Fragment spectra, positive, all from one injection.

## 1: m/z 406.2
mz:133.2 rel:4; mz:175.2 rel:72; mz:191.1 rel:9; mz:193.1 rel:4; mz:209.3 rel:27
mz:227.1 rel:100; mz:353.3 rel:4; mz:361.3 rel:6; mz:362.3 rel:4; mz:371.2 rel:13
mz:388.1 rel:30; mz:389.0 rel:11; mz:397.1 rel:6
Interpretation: Best ion formula, uncertain: C19H36NO8+. This spectrum alone may not be enough to confirm it. tR 19.3 min. CE 35.

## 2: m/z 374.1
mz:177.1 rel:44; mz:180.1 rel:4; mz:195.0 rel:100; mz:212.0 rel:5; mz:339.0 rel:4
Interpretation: Best ion formula, uncertain: C16H24NO9+. This spectrum alone may not be enough to confirm it. Confidence 0.71. tR 19.3 min. CE 35.
Structure candidates for C16H20O9 [M+NH4]+, most likely first: O=C(O)CC(=O)OCC1OC(OCc2ccccc2)C(O)C(O)C1O (31%); other (69%)

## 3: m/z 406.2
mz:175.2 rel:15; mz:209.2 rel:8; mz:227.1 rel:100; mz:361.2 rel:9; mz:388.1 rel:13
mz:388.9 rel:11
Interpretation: Best ion formula, uncertain: C19H36NO8+. This spectrum alone may not be enough to confirm it. Confidence 0.79. tR 19.3 min. CE 35.

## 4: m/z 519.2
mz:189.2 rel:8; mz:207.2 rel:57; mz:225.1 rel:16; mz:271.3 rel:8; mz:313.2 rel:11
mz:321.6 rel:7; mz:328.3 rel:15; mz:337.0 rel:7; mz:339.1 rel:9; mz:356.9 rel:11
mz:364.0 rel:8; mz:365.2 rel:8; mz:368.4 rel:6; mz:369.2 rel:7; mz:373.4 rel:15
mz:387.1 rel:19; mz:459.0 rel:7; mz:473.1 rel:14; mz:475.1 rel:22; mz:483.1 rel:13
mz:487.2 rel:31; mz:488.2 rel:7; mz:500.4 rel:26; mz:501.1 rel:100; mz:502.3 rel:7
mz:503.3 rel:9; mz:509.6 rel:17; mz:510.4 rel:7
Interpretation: Best ion formula, uncertain: C24H39O12+. This spectrum alone may not be enough to confirm it. tR 19.4 min. CE 35.

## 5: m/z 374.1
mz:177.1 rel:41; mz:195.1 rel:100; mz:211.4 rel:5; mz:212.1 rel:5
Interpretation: Best ion formula, uncertain: C16H24NO9+. This spectrum alone may not be enough to confirm it. tR 19.4 min. CE 35.

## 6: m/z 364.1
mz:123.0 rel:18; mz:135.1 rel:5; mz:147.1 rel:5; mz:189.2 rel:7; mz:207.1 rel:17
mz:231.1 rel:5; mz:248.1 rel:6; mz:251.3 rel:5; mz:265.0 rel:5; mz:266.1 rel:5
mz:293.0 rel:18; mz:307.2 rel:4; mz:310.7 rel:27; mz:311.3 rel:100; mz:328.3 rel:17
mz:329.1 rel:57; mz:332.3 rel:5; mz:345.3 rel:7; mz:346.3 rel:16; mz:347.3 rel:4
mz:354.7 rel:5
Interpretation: Best ion formula, uncertain: C14H22NO10+. This spectrum alone may not be enough to confirm it. tR 19.4 min. CE 35.

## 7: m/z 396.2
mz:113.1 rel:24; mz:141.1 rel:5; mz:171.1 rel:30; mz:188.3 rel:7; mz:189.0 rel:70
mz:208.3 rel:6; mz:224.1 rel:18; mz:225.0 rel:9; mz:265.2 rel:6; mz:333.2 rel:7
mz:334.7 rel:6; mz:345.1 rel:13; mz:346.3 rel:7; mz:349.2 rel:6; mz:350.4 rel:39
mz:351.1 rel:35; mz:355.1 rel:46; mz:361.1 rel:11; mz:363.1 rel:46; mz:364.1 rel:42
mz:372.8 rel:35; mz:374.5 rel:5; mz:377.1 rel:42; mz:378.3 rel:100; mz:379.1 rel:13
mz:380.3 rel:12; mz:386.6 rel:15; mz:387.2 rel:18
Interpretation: Best ion formula, uncertain: C16H30NO10+. This spectrum alone may not be enough to confirm it. tR 19.4 min. CE 35.

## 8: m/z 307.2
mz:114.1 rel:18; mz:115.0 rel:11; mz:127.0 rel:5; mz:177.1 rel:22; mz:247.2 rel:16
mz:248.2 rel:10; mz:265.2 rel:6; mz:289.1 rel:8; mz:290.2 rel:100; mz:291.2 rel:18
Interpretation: Best ion formula, uncertain: C15H23N4O3+. This spectrum alone may not be enough to confirm it. tR 19.4 min. CE 35.

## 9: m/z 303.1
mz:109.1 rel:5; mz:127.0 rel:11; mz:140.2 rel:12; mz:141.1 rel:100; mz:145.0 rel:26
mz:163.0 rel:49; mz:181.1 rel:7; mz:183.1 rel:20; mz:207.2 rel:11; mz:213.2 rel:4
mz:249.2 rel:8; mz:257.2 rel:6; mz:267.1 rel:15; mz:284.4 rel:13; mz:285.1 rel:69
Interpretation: Best ion formula, uncertain: C15H20NaO5+. This spectrum alone may not be enough to confirm it. tR 19.4 min. CE 35.

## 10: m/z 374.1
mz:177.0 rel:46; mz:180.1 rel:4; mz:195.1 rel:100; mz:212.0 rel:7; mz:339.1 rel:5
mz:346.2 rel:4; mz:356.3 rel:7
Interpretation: Best ion formula, uncertain: C16H24NO9+. This spectrum alone may not be enough to confirm it. Confidence 0.79. tR 19.4 min. CE 35.

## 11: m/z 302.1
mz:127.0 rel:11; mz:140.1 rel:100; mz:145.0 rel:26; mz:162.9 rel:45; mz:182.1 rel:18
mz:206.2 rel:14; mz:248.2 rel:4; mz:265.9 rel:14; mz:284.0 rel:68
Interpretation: Best ion formula, uncertain: C13H20NO7+. This spectrum alone may not be enough to confirm it. tR 19.4 min. CE 35.

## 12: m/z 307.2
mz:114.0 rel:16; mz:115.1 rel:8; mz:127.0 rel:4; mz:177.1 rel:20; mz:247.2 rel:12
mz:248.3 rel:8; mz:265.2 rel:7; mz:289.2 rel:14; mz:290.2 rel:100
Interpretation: Best ion formula, uncertain: C15H23N4O3+. This spectrum alone may not be enough to confirm it. tR 19.5 min. CE 35.

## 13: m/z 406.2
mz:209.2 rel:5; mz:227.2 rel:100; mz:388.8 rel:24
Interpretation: Best ion formula, uncertain: C18H32NO9+. This spectrum alone may not be enough to confirm it. Confidence 0.63. tR 19.5 min. CE 35.

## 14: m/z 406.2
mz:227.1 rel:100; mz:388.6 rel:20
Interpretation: Best ion formula, uncertain: C18H32NO9+. This spectrum alone may not be enough to confirm it. Confidence 0.65. tR 19.5 min. CE 35.

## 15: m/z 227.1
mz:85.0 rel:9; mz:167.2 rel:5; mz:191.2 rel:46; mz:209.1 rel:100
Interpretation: Best ion formula, uncertain: C12H19O4+. This spectrum alone may not be enough to confirm it. tR 19.5 min. CE 35.

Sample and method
Listed for the study as a whole: Medicago truncatula, blank sample
Mass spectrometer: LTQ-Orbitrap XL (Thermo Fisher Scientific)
This injection: organism: Medicago truncatula; tissue: shoot; cultivar: Jemalong A17
Project: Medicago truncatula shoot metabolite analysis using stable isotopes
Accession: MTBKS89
